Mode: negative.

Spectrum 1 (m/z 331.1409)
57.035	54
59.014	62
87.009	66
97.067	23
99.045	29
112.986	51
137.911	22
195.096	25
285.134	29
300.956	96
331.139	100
Tentative composition C15H23O8-. A better scan would help confirm this. The spectrum may be mixed. Retention 700 s. Collision energy 28.
Peak formulas, by exact mass: 57.035 C3H5O-; 59.014 C2H3O2-; 87.009 C3H3O3-; 97.067 C6H9O-; 99.045 C5H7O2-; 331.139 C15H23O8- precursor

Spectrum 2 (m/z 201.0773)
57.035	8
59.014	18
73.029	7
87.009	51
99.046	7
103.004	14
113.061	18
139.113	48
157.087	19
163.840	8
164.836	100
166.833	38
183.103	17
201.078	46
Tentative composition C9H13O5-. The call may need more than this one scan. The spectrum may be mixed. Retention 688 s. Collision energy 28.

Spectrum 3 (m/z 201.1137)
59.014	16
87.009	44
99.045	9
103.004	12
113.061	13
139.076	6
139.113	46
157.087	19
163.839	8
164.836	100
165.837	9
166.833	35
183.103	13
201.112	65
Composition C10H17O4-; not identified further. The spectrum may be mixed. Retention 707 s. Collision energy 28.
Peak formulas, by exact mass: 59.014 C2H3O2-; 87.009 C3H3O3-; 99.045 C5H7O2-; 103.004 C3H3O4-; 113.061 C6H9O2-; 139.076 C8H11O2-; 139.113 C9H15O-; 157.087 C8H13O3-; 183.103 C10H15O3-; 201.112 C10H17O4- precursor

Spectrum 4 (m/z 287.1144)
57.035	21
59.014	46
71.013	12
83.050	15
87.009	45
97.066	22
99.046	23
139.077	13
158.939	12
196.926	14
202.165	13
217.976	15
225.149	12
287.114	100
Tentative composition C13H19O7-. The spectrum may be mixed. Retention 690 s. Collision energy 28.
Peak formulas, by exact mass: 57.035 C3H5O-; 59.014 C2H3O2-; 71.013 C3H3O2-; 83.050 C5H7O-; 87.009 C3H3O3-; 97.066 C6H9O-; 99.046 C5H7O2-; 139.077 C8H11O2-; 287.114 C13H19O7- precursor

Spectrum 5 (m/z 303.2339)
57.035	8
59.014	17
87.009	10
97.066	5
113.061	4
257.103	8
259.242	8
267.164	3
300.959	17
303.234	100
Composition C20H31O2-; not identified further. A better scan would help confirm this. The spectrum may be mixed. Retention 711 s. Collision energy 28.

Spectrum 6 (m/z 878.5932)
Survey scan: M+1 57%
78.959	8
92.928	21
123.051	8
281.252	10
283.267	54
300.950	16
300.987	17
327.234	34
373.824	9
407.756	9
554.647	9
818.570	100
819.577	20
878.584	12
Likely formula C48H84NO8P ([M+HCOO]-, ion C49H85NO10P-). Retention 700 s. Collision energy 28.

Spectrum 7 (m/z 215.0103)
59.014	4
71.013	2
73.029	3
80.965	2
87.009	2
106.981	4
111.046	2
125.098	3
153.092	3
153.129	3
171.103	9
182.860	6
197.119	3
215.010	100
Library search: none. Formula: undetermined. Low-mass fragments fit 111.046 C6H7O2-, 87.009 C3H3O3-, 59.014 C2H3O2-. The spectrum may be mixed. Retention 688 s. Collision energy 28.

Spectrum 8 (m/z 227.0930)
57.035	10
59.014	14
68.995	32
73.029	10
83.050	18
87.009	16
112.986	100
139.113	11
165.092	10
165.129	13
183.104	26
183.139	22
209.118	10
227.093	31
Tentative composition C11H15O5-. The spectrum may be mixed. Retention 702 s. Collision energy 28.

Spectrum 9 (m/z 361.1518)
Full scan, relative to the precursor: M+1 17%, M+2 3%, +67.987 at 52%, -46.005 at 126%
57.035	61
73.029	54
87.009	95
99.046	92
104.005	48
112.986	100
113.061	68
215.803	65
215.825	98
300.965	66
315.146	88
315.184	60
Tentative composition C16H25O9-. Another ion of the same compound would help confirm this. Retention 706 s. Collision energy 28.
Peak formulas, by exact mass: 57.035 C3H5O-; 73.029 C3H5O2-; 87.009 C3H3O3-; 99.046 C5H7O2-; 113.061 C6H9O2-; 315.146 C15H23O7-

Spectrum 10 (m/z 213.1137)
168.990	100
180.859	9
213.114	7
Tentative composition C11H17O4-. Another ion of the same compound would help confirm this. Much of the strong signal is not assigned to this ion. The spectrum may be mixed. Retention 686 s. Collision energy 28.

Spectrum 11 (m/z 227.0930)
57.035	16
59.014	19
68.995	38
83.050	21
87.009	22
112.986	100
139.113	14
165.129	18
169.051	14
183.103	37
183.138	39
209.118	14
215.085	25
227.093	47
Tentative composition C11H15O5-. The spectrum may be mixed. Retention 681 s. Collision energy 28.

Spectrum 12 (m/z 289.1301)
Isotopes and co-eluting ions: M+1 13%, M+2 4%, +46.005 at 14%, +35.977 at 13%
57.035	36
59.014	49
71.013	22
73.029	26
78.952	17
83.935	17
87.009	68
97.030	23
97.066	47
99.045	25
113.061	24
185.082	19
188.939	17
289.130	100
Tentative composition C13H21O7-. Retention 691 s. Collision energy 28.
Peak formulas, by exact mass: 57.035 C3H5O-; 59.014 C2H3O2-; 71.013 C3H3O2-; 73.029 C3H5O2-; 87.009 C3H3O3-; 97.030 C5H5O2-; 97.066 C6H9O-; 99.045 C5H7O2-; 113.061 C6H9O2-; 185.082 C9H13O4-; 289.130 C13H21O7- precursor

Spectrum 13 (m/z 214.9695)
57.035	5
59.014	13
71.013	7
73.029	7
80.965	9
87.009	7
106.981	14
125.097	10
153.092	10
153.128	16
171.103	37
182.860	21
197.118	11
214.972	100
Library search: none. Formula: undetermined. The spectrum may be mixed. Retention 689 s. Collision energy 28.

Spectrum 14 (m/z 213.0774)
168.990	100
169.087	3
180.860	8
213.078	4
Composition C10H13O5-; not identified further. May be an in-source fragment. Much of the strong signal is not assigned to this ion. The spectrum may be mixed. Retention 698 s. Collision energy 28.

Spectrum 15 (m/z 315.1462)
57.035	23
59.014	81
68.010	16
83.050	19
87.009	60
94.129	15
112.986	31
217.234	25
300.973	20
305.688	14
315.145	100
Tentative composition C15H23O7-. A better scan would help confirm this. The spectrum may be mixed. Retention 707 s. Collision energy 28.
Peak formulas, by exact mass: 57.035 C3H5O-; 59.014 C2H3O2-; 83.050 C5H7O-; 87.009 C3H3O3-; 315.145 C15H23O7- precursor

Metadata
Source: Mus musculus
Acquired on: Thermo Q Exactive HF hybrid Orbitrap
Study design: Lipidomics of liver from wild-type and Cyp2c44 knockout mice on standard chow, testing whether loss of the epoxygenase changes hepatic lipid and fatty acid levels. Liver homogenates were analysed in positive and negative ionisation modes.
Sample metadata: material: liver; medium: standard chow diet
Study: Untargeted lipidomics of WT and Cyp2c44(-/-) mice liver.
